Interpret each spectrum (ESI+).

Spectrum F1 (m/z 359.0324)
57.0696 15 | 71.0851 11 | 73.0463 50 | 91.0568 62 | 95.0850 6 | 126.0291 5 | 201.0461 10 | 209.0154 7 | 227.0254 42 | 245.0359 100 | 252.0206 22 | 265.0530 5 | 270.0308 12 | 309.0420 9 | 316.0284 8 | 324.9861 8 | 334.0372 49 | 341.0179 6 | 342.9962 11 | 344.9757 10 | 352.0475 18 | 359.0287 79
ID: Small ions: 95.0850 C7H11+, 71.0851 C5H11+, 57.0696 C4H9+. No formula scored well. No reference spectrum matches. RT = 2.3 min

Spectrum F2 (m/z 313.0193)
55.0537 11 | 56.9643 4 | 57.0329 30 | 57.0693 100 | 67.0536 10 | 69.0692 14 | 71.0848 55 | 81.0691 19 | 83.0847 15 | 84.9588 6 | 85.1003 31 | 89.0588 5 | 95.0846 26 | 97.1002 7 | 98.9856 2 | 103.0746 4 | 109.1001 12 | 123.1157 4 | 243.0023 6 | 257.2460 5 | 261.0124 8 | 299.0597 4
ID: Small ions: 109.1001 C8H13+, 97.1002 C7H13+, 95.0846 C7H11+, 85.1003 C6H13+, 83.0847 C6H11+, 81.0691 C6H9+, 71.0848 C5H11+, 69.0692 C5H9+, 67.0536 C5H7+, 57.0693 C4H9+, 57.0329 C3H5O+, 55.0537 C4H7+. No formula scored well. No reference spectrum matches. RT = 2.3 min

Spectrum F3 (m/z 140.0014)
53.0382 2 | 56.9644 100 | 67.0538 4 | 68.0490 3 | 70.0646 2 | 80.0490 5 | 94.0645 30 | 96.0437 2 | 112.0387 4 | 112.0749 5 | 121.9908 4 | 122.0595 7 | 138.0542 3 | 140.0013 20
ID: No formula scored well. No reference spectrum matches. RT = 2.5 min

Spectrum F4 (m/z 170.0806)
55.0540 6 (C4H7+) | 55.9340 12 | 56.0491 16 (C3H6N+) | 70.0645 13 (C4H8N+) | 82.0645 8 (C5H8N+ (loss of C3H4O3)) | 84.0437 12 (C4H6NO+ (loss of C4H6O2)) | 86.0595 6 (C4H8NO+ (loss of C4H4O2)) | 92.0488 53 (C6H6N+ (loss of C2H6O3)) | 93.0566 100 (C6H7N+•) | 96.0800 8 (C6H10N+ (loss of C2H2O3)) | 98.0592 7 (C5H8NO+ (loss of C3H4O2)) | 110.0589 7 (C6H8NO+ (loss of C2H4O2)) | 124.0231 6 | 124.0750 17 (C7H10NO+ (loss of CH2O2)) | 126.0540 6 (C6H8NO2+ (loss of C2H4O)) | 134.0591 10 (C8H8NO+ (loss of 2 H2O)) | 142.0341 52 | 142.0852 11 (C7H12NO2+ (loss of CO)) | 152.0696 12 (C8H10NO2+ (loss of H2O)) | 153.0690 6 | 160.0445 21 | 170.0801 28 (precursor)
ID: Likely formula C8H11NO3 ([M+H]+, ion C8H12NO3+). (p = 0.76). RT = 2.5 min.
Chance of each structure for C8H11NO3 [M+H]+: pyridoxine, Cc1ncc(CO)c(CO)c1O 0.08 | 7-(hydroxymethyl)-2,3-dihydro-1H-pyrrolizine-1,2-diol, OCc1ccn2c1C(O)C(O)C2 0.07 | something else 0.85

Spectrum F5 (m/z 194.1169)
53.9034 2 | 56.9643 9 | 58.0647 29 (C3H8N+) | 80.0489 4 | 81.0330 2 | 82.0647 3 | 84.9592 3 | 106.0644 2 | 107.0484 31 (C7H7O+ (loss of C4H9NO)) | 110.0593 3 | 110.0962 3 | 120.0801 5 (C8H10N+ (loss of C3H6O2)) | 135.0432 100 (C8H7O2+ (loss of C3H9N)) | 138.0546 4 (C7H8NO2+ (loss of C4H8)) | 148.0749 6 (C9H10NO+ (loss of C2H6O)) | 148.1113 4 (C10H14N+ (loss of CH2O2)) | 152.0700 8 (C8H10NO2+ (loss of C3H6)) | 166.0854 4 (C9H12NO2+ (loss of C2H4)) | 166.9453 3 | 175.9937 4 | 179.0838 4 | 194.1167 45 (precursor)
ID: Tentatively (4-carboxyphenyl)methyl-trimethylazanium, C[N+](C)(C)Cc1ccc(C(=O)O)cc1 or a related isomer (C11H16NO2, [M]+). (p = 0.51). RT = 2.6 min.
Chance of each structure for C11H16NO2 [M]+: (4-carboxyphenyl)methyl-trimethylazanium, C[N+](C)(C)Cc1ccc(C(=O)O)cc1 0.33 | (3-carboxyphenyl)methyl-trimethylazanium, C[N+](C)(C)Cc1cccc(C(=O)O)c1 0.06 | something else 0.61

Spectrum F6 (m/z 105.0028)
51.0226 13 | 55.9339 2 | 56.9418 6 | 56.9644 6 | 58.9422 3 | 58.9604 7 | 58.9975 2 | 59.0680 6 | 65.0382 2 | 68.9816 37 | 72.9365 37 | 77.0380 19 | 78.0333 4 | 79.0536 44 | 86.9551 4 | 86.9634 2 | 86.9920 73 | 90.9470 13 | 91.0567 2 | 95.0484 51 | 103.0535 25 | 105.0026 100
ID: Mass differences fit H2O to 86.9920, 2 H2O to 68.9816. No formula scored well. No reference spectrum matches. RT = 2.6 min

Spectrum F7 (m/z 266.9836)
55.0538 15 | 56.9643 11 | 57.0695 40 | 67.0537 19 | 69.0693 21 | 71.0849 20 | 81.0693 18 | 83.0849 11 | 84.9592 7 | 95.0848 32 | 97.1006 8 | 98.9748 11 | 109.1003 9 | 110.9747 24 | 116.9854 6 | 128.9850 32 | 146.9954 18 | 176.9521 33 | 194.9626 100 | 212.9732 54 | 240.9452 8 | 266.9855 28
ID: Reads as metal adduct ion. (p = 0.51). RT = 2.7 min

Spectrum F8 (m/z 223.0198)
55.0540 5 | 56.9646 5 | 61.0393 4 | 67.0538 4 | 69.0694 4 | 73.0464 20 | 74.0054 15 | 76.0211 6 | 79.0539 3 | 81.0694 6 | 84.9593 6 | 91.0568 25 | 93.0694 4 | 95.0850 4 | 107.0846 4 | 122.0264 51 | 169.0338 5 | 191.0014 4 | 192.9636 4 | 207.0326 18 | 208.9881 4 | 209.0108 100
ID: Small ions: 55.0540 C4H7+. No formula scored well. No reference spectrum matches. RT = 2.7 min

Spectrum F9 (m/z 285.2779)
55.0537 11 (C4H7+) | 56.9646 4 | 57.0330 11 (C3H5O+) | 57.0694 61 (C4H9+) | 67.0539 7 (C5H7+) | 69.0694 19 (C5H9+) | 71.0849 34 (C5H11+) | 81.0692 12 (C6H9+) | 83.0849 11 (C6H11+) | 84.9591 7 | 85.1004 13 (C6H13+) | 89.0591 10 | 95.0849 14 (C7H11+) | 103.0750 4 (C5H11O2+) | 107.0847 4 (C8H11+) | 109.1003 6 (C8H13+) | 117.0885 4 | 119.0857 4 | 266.9982 8 | 268.9773 100 | 269.9773 10 | 270.9570 22
ID: The ion is C18H37O2+. Likely class: Fatty Acyls. (p = 1.00). RT = 2.7 min

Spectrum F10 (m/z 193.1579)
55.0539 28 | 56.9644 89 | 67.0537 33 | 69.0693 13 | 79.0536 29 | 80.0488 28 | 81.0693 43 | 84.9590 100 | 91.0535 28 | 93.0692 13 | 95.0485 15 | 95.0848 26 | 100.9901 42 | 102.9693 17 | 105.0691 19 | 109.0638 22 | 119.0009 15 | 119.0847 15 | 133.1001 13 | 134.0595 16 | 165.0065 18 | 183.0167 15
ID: The ion is C13H21O+. RT = 2.8 min

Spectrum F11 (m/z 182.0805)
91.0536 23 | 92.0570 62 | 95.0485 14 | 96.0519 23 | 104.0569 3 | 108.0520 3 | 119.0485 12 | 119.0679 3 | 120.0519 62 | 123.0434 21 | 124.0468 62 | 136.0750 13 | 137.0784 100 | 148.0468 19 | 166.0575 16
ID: The ion is C9H12NO3+. Much of the strong signal is not assigned to this ion. RT = 2.9 min

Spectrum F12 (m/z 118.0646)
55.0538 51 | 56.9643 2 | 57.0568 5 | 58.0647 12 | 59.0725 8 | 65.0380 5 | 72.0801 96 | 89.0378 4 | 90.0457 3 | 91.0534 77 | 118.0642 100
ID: Tentative composition C8H8N+. RT = 2.9 min

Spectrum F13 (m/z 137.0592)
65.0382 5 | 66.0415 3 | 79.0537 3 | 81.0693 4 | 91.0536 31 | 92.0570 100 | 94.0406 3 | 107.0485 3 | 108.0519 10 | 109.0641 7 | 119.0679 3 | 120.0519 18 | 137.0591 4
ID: Likely formula C8H8O2 ([M+H]+, ion C8H9O2+). Much of the strong signal is not assigned to this ion. RT = 2.9 min

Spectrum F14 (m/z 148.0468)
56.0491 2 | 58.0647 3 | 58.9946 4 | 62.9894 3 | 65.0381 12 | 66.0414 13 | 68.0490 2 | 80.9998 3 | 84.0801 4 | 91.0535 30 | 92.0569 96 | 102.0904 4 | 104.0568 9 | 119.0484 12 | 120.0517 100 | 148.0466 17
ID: The ion is C9H7O2+. The selected precursor is its M+1 isotope peak. RT = 2.9 min

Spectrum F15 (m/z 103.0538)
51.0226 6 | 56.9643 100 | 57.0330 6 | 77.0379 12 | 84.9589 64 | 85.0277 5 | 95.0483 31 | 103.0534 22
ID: The ion is C8H7+. Possibly formed in the source. Much of the strong signal is not assigned to this ion. RT = 2.9 min

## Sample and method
Source: Homo sapiens
Instrument: Orbitrap Fusion Lumos
Group: suite 2 material C
Material: plasma (NIST RM 8231 suite)
Extract: cold ethanol protein precipitation
Method: C18 HSS T3, positive mode
Data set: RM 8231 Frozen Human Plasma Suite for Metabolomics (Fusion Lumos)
